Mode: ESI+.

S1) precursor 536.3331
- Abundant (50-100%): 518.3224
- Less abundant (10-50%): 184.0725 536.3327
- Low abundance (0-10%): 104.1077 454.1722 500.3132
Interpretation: Main product ions: 518.3224 C26H49NO7P+, 500.3132 C26H47NO6P+, 184.0725 C5H15NO4P+, 104.1077 C5H14NO+. Likely formula C26H50NO8P ([M+H]+, ion C26H51NO8P+). Class: Glycerophospholipids. (p = 0.79). RT 0.5 min.

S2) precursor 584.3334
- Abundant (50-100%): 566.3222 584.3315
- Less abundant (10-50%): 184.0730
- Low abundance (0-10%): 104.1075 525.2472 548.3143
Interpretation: Fragments: 566.3222 C30H49NO7P+, 548.3143 C30H47NO6P+, 184.0730 C5H15NO4P+, 104.1075 C5H14NO+. A weak lead: LPC 22:6;O, C30H50NO8P, [M+H]+. (p = 0.80). RT 0.5 min.

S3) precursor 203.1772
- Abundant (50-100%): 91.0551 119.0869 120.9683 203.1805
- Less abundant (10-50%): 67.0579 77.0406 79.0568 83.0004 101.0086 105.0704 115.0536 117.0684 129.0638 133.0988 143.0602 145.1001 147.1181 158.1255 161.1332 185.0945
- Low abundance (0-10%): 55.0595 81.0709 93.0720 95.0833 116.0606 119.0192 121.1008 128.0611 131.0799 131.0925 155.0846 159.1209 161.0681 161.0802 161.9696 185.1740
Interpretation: Best ion formula, uncertain: C15H23+. This spectrum alone may not be enough to confirm it. RT 0.5 min.

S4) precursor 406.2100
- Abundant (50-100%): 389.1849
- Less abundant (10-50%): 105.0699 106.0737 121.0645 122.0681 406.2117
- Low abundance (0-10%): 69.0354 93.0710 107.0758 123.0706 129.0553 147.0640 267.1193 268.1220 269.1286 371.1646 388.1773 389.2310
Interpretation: Best ion formula, uncertain: C22H30NO6+. What was isolated is the M+2 isotope of that ion. (p = 0.58). RT 0.6 min.

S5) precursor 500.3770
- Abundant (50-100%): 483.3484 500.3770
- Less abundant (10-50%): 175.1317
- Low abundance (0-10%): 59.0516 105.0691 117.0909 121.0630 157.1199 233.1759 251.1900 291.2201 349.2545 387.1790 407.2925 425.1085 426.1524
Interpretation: Ion formula C24H54NO9+; adduct and structure open. A better scan would help confirm this. RT 0.6 min.

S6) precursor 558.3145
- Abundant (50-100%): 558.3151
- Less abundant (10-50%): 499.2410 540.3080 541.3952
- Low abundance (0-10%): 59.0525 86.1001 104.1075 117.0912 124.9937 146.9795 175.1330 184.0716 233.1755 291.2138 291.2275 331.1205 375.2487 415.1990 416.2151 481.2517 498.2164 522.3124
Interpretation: Peaks explained: 540.3080 C26H48NNaO7P+, 499.2410 C23H41NaO8P+, 375.2487 C21H36NaO4+, 175.1330 C9H19O3+, 117.0912 C6H13O2+, 104.1075 C5H14NO+. Best ion formula, uncertain: C26H50NNaO8P+. (p = 0.55). RT 0.6 min.

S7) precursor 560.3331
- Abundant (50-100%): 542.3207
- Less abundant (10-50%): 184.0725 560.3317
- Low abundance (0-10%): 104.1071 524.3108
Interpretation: Probably LPC 20:4;O, C28H50NO8P, as [M+H]+. A better scan would help confirm this. (p = 0.76). RT 0.6 min.

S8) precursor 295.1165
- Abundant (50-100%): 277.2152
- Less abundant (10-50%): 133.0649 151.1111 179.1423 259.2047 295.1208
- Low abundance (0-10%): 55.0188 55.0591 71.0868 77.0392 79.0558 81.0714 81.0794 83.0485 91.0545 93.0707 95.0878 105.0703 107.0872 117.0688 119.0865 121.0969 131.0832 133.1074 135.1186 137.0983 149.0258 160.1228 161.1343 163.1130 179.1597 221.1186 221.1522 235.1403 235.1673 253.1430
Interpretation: Best ion formula, uncertain: C16H15N4O2+. This spectrum alone may not be enough to confirm it. Some main peaks are unassigned, so the spectrum may be mixed. RT 0.6 min.

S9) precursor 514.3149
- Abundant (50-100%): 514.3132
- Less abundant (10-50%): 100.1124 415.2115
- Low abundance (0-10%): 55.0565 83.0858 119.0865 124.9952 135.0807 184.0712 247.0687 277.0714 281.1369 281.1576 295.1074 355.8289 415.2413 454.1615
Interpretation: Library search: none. Formula candidates: C27H48NO6S+ (77% of fragment height). By mass alone: 119.0865 C9H11+, 100.1124 C6H14N+, 83.0858 C6H11+. RT 0.6 min.

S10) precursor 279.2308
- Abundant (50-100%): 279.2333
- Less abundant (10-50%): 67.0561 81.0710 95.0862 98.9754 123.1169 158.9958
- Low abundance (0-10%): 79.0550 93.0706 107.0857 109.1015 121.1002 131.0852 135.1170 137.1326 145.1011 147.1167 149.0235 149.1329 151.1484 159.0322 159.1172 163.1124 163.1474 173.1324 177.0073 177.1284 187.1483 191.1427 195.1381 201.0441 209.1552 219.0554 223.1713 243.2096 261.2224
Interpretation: Main product ions: 261.2224 C18H29O+, 137.1326 C10H17+, 123.1169 C9H15+, 109.1015 C8H13+, 95.0862 C7H11+, 81.0710 C6H9+. A weak lead: FA 18:3, C18H30O2, [M+H]+. (p = 0.54). RT 0.7 min.

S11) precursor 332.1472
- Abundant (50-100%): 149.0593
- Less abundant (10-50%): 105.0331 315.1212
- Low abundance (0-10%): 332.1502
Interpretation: Peaks explained: 315.1212 C18H19O5+, 149.0593 C9H9O2+. Likely Diethylene glycol dibenzoate, O=C(OCCOCCOC(=O)c1ccccc1)c1ccccc1 (C18H18O5, [M+NH4]+). Class: Benzene and substituted derivatives. (p = 0.87). RT 0.7 min.
Structure candidates for C18H18O5 [M+NH4]+, most likely first: 0.87 Diethylene glycol dibenzoate, O=C(OCCOCCOC(=O)c1ccccc1)c1ccccc1 | 0.13 other

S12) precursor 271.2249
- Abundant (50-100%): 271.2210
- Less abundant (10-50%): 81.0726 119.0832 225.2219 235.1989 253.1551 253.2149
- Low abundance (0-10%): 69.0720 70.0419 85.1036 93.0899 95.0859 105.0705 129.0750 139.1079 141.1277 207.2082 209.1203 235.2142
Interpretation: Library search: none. No confident formula. Losses from the precursor: H2O to 253.2149, CH2O2 to 225.2219. By mass alone: 95.0859 C7H11+. RT 0.7 min.

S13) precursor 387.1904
- Abundant (50-100%): 331.1299 387.1931
- Less abundant (10-50%): 175.0150 275.0671
- Low abundance (0-10%): 83.0510 105.0693 227.0474 231.0778 314.1236 370.1835
Interpretation: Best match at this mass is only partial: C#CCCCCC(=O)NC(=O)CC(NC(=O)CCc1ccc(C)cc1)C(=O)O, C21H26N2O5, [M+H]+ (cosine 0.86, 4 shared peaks). Formula candidates: C19H32O6P+ (71% of fragment height); C21H27N2O5+ (72% of fragment height); C24H28NaO3+ (71% of fragment height). Losses from the precursor: C4H8 to 331.1299. RT 0.7 min.

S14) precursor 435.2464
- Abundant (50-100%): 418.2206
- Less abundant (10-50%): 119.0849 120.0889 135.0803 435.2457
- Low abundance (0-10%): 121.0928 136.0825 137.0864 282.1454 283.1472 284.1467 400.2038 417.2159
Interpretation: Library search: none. No confident formula. Losses from the precursor: NH3 to 418.2206. RT 0.7 min.

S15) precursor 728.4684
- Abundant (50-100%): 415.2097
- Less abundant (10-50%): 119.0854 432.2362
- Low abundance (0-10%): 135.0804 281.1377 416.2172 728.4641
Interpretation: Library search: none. Formula candidates: C42H66NO9+ (100% of fragment height). By mass alone: 119.0854 C9H11+. RT 0.7 min.

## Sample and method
Sample origin: Rattus norvegicus
Time: 52 weeks of diet
Material: plasma
Genotype: low capacity runner
Method: reversed phase LC-QTOF
Feeding state: Fed
Treatment: ad libitum feeding
Dataset: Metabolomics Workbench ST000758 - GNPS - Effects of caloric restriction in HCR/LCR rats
